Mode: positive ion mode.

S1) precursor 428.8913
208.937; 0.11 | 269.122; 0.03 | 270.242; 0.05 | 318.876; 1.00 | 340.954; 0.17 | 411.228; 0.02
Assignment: [M+H]+ of C9H15Cl6O4P, probably Tris(1,3-dichloro-2-propyl) phosphate, O=P(OC(CCl)CCl)(OC(CCl)CCl)OC(CCl)CCl. Likely class: Organic phosphoric acids and derivatives. A better scan would help confirm this. Confidence 0.75. Observed at 5.9 min.
Ranked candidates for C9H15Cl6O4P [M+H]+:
- Tris(1,3-dichloro-2-propyl) phosphate, O=P(OC(CCl)CCl)(OC(CCl)CCl)OC(CCl)CCl 75%
- other 25%

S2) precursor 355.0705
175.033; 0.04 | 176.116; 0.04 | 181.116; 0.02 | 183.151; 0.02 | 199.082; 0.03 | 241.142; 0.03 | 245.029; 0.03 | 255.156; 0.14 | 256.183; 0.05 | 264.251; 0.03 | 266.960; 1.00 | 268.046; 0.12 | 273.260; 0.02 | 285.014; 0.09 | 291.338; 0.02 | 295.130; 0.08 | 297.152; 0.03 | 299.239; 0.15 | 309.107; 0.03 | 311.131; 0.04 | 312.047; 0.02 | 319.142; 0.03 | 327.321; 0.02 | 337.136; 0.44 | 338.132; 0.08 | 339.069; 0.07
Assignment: Likely siloxane background ion. A better scan would help confirm this. Confidence 0.93. Observed at 5.7 min.

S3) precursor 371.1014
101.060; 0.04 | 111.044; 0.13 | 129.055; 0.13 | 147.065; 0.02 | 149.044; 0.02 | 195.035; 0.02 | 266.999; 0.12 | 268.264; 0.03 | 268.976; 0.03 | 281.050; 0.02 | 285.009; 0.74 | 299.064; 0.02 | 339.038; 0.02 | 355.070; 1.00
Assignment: Low-mass fragments fit 129.055 C6H9O3+, 111.044 C6H7O2+. Observed at 5.4 min.

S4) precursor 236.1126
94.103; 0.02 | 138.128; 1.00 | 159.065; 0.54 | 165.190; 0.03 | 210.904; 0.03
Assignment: Candidate ion formulas, none certain: C9H18NO6+ (score 0.11, explains 33%). Observed at 3.9 min.

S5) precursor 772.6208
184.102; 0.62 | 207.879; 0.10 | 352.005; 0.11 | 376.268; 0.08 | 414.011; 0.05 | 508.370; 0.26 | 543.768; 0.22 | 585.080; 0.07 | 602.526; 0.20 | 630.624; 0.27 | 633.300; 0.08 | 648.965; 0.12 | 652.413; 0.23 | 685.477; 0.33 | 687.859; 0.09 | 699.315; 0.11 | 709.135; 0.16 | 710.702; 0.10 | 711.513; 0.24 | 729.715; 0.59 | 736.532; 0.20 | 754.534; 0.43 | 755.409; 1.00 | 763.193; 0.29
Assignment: Ion formula probably C44H87NO7P+. Much of the strong signal is not assigned to this ion. Observed at 4.6 min.

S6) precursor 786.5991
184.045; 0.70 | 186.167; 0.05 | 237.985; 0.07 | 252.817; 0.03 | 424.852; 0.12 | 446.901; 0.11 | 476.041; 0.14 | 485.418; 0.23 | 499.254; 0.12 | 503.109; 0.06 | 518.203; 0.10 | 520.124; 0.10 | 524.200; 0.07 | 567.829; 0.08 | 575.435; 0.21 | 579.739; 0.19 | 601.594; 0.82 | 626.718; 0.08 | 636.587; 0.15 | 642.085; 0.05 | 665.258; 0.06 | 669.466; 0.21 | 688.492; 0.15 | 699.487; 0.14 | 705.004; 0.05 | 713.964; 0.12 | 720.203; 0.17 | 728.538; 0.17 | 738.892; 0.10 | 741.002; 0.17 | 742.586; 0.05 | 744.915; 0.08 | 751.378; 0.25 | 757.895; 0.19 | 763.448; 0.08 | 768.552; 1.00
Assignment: Ion formula probably C44H85NO8P+. Observed at 4.6 min.

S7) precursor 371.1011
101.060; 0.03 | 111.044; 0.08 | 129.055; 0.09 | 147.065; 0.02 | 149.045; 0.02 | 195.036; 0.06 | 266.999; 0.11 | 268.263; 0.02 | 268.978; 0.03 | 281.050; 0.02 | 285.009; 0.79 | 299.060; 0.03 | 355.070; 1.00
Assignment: Low-mass fragments fit 129.055 C6H9O3+, 111.044 C6H7O2+. Observed at 6.4 min.

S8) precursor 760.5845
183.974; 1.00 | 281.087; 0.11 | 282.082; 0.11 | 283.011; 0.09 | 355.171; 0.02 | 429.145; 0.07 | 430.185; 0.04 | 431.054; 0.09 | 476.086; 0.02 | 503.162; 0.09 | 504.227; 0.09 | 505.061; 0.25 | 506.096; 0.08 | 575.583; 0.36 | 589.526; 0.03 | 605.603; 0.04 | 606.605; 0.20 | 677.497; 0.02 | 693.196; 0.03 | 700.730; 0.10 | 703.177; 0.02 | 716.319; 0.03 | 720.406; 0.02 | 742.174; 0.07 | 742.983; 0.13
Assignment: Ion formula C42H83NO8P+; adduct and structure open. A better scan would help confirm this. Much of the strong signal is not assigned to this ion. Observed at 5.6 min.

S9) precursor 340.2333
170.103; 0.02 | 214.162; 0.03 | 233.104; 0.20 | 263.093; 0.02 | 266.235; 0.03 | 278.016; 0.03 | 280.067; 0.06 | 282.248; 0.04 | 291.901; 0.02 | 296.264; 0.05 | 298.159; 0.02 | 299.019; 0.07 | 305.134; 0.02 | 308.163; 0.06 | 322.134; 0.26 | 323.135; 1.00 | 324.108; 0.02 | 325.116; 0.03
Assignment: Ion formula C15H34NO7+; adduct and structure open. A better scan would help confirm this. Much of the strong signal is not assigned to this ion. Observed at 5.3 min.

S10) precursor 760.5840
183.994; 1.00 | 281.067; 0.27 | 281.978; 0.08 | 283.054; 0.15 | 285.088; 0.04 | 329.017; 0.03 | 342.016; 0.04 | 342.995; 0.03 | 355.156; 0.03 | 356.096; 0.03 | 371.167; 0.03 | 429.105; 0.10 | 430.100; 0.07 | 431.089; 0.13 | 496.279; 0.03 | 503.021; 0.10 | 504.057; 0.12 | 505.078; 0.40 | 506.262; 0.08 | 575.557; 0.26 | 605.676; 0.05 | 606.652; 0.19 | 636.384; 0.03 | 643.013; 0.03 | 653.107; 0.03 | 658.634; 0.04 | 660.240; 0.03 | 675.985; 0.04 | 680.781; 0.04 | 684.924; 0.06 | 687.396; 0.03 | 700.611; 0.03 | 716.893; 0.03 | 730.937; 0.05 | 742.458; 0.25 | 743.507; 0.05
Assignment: Tentatively the lipid PC 34:1 (C42H82NO8P, [M+H]+). Observed at 4.5 min.

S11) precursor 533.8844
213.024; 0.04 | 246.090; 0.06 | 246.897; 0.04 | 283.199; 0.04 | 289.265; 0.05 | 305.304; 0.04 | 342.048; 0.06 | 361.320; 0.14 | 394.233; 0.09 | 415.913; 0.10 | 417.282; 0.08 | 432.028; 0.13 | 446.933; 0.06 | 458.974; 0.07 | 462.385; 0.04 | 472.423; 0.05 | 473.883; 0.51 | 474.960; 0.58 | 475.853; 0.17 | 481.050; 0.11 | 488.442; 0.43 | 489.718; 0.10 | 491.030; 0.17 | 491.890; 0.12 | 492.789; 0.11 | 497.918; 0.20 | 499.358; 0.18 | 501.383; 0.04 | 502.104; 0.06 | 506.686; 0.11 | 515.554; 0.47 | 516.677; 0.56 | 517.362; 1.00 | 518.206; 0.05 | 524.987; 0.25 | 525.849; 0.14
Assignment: Likely inorganic or metal-containing ion. A better scan would help confirm this. Confidence 0.78. Observed at 5.8 min.

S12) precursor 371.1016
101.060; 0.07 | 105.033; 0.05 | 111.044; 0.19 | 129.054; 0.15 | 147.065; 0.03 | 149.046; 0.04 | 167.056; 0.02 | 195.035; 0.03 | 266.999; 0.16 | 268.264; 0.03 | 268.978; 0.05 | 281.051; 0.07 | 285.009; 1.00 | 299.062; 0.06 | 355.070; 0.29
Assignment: Low-mass fragments fit 129.054 C6H9O3+, 111.044 C6H7O2+, 101.060 C5H9O2+. Observed at 4.4 min.

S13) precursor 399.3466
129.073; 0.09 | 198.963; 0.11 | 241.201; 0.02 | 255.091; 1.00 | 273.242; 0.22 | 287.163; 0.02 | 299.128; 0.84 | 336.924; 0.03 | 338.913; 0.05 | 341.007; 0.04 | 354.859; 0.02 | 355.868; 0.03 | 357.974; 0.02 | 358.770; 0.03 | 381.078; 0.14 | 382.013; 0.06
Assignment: Ion formula probably C24H47O4+. Much of the strong signal is not assigned to this ion. Observed at 4.3 min.

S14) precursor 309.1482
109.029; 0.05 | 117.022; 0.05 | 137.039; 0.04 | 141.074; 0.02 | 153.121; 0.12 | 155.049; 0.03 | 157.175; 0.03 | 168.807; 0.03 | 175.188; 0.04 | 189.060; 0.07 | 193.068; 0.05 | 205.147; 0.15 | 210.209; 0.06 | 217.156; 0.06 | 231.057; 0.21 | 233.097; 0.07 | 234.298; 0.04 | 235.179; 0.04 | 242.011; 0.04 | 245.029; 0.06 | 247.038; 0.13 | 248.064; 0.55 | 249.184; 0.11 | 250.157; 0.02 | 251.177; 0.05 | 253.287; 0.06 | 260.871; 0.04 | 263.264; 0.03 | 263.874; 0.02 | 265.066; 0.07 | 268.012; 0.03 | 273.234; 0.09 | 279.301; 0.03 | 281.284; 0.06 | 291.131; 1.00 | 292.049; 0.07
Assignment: Ion formula C20H21O3+; adduct and structure open. A better scan would help confirm this. Much of the strong signal is not assigned to this ion. Observed at 6.2 min.

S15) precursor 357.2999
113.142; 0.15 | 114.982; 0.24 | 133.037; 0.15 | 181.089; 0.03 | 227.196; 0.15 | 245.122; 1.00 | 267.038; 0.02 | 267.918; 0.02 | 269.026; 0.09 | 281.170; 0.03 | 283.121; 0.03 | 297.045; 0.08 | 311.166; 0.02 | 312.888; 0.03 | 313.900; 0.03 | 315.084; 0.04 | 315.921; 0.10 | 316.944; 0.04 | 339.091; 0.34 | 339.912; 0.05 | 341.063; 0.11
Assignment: Ion formula probably C21H41O4+. A better scan would help confirm this. Much of the strong signal is not assigned to this ion. Observed at 6.5 min.

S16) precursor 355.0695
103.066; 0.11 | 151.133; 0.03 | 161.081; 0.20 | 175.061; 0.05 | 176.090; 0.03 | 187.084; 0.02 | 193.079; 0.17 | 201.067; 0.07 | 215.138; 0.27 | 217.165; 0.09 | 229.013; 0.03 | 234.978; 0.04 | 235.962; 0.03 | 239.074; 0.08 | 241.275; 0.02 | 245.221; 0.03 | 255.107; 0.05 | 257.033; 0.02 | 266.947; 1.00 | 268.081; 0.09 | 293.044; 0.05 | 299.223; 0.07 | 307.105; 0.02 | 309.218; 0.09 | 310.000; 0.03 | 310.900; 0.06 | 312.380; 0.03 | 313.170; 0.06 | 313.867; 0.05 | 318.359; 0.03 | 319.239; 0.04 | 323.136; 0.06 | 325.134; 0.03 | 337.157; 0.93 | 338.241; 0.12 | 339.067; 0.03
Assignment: Likely siloxane background ion. A better scan would help confirm this. Confidence 0.93. Observed at 4.7 min.

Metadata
Species: Homo sapiens
Mass spectrometer: LTQ Orbitrap Velos
Strain: Calu-3
Extract: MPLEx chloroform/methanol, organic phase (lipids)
Material: cultured lung cells, lipid extract
Treatment: mock infection
Method: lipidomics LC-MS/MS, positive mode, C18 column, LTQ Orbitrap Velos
Time: 0 h
Data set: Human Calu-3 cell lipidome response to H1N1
Keywords: omics, lipidomics, H7N9
